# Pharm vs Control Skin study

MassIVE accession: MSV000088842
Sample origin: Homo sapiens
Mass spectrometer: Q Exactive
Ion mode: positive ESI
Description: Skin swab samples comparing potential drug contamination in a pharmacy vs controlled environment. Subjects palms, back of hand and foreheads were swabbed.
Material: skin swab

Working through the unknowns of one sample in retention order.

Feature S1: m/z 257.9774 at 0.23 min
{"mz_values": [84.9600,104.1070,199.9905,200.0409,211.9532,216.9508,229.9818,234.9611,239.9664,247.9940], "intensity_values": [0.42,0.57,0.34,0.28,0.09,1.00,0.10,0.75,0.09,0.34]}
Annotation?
Likely inorganic or metal-containing ion. (p = 0.80)

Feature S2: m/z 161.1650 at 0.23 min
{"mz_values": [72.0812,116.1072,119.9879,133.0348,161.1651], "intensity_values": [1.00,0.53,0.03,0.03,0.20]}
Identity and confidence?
Main product ions: 116.1072 C6H14NO+, 72.0812 C4H10N+. Tentatively 2-[2-(dimethylamino)ethoxy]-N,N-dimethylethanamine, CN(C)CCOCCN(C)C (C8H20N2O, [M+H]+). Likely class: Organonitrogen compounds. (p = 0.67).
Chance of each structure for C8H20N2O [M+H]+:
0.67 2-[2-(dimethylamino)ethoxy]-N,N-dimethylethanamine, CN(C)CCOCCN(C)C
0.33 something else

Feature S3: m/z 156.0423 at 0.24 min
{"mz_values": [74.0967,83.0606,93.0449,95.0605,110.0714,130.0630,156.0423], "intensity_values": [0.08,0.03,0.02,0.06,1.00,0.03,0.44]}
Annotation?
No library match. Formula: undetermined.

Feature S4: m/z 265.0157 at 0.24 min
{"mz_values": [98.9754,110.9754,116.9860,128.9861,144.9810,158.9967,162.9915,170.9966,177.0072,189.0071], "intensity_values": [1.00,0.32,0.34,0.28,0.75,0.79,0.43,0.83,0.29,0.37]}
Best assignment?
Probably not a sample metabolite as such: calcium adduct ion, CaC12H10O3Na+. (p = 0.73)

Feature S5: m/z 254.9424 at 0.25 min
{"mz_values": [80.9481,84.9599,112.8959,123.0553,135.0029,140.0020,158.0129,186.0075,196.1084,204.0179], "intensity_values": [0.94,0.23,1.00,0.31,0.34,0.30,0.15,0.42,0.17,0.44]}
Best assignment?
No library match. Formula: undetermined.

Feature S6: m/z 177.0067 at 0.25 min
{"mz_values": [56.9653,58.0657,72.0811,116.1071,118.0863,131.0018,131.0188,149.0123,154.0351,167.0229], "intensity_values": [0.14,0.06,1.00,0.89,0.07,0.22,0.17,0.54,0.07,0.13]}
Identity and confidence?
Likely metal adduct ion. (p = 0.66)

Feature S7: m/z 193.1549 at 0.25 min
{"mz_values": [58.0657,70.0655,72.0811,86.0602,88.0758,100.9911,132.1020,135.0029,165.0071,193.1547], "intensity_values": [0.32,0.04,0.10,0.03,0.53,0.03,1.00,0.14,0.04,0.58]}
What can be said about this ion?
Likely formula C8H20N2O3 ([M+H]+, ion C8H21N2O3+). (p = 0.87)

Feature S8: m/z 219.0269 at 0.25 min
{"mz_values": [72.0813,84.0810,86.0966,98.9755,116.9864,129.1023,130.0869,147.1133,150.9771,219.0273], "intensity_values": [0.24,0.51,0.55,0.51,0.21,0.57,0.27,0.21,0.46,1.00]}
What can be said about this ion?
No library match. Formula: undetermined.

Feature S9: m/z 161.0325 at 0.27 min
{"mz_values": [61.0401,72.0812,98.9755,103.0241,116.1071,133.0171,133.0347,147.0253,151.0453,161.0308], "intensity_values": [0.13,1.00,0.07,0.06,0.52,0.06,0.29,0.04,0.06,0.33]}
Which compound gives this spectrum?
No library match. Formula: undetermined.

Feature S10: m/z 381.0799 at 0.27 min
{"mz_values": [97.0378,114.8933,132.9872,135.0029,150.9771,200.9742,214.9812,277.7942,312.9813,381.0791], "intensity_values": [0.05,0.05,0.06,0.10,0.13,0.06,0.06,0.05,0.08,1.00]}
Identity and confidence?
Likely inorganic or metal-containing ion. (p = 0.65)

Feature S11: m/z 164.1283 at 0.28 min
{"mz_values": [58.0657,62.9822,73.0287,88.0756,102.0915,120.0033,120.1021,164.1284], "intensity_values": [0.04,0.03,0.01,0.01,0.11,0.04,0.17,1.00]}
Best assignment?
Likely tris(2-hydroxyethyl)-methylazanium, C[N+](CCO)(CCO)CCO (C7H18NO3, [M]+). Likely class: Organonitrogen compounds. (p = 0.73).
Chance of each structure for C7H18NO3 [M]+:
0.73 tris(2-hydroxyethyl)-methylazanium, C[N+](CCO)(CCO)CCO
0.27 something else

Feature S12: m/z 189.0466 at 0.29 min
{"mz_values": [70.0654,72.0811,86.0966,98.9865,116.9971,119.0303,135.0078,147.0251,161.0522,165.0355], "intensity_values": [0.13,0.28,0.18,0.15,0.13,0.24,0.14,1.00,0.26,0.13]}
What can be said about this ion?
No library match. Formula: undetermined. Losses from the precursor: CO to 161.0522.

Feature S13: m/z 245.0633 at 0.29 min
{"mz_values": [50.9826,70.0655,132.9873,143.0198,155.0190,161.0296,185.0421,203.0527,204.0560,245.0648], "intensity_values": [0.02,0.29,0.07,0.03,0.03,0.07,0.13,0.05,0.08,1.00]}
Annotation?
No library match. Formula: undetermined. Losses from the precursor: C2H2O to 203.0527, C2H4O2 to 185.0421. Low-mass fragments fit 70.0655 C4H8N+. Possible markers: 70.0655 (proline immonium).

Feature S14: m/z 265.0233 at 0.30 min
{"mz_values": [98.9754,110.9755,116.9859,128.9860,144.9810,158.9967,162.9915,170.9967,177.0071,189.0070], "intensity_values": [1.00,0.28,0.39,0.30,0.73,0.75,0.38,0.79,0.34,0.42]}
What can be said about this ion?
Probably not a sample metabolite as such: calcium adduct ion, CaC7H13O8+. (p = 0.97)

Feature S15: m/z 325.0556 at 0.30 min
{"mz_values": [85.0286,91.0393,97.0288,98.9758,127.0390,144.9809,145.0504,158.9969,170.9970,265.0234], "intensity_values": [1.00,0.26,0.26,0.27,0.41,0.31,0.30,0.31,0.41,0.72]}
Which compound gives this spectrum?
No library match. Formula: undetermined. Low-mass fragments fit 127.0390 C6H7O3+, 97.0288 C5H5O2+, 91.0393 C3H7O3+, 85.0286 C4H5O2+.
